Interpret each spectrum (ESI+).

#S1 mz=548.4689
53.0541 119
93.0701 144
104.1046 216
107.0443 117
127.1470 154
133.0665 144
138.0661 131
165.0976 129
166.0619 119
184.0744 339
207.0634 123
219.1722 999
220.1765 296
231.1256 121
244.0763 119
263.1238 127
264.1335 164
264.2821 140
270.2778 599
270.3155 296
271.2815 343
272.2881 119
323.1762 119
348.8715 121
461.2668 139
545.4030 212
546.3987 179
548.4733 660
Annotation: By mass alone: 127.1470 C9H19+, 93.0701 C7H9+. RT = 496 s

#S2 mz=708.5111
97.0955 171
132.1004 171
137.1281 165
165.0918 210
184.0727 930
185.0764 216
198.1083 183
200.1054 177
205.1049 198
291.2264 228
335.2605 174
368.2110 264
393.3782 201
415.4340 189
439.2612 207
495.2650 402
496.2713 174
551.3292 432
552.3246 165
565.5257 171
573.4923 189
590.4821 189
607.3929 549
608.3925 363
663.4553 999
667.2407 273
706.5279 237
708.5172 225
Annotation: Precursor loses C2H7N to 663.4553. By mass alone: 165.0918 C10H13O2+. RT = 683 s

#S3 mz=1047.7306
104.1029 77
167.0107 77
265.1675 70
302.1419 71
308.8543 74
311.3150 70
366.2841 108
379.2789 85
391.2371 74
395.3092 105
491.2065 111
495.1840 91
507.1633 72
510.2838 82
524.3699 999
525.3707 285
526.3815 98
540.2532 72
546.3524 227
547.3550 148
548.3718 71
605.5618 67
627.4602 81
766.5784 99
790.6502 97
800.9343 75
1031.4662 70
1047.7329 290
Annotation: Ion formula probably C52H109N2O14P2+. This ion alone may not settle the call. Much of the strong signal is not assigned to this ion. RT = 450 s

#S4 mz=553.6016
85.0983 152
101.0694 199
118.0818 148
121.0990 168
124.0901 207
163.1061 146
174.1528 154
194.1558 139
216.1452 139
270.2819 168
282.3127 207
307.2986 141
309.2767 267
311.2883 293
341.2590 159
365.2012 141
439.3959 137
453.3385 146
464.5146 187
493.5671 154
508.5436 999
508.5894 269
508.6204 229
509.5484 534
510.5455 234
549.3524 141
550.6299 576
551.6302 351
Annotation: Precursor loses C2H7N to 508.5436. RT = 616 s

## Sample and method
Species named by the depositors: Pseudomonas aeruginosa group
Acquired on: maXis
Sample: material: sputum culture in artificial CF medium; setting: pH 6; health: cystic fibrosis
Dataset: WinCF pH Experiments
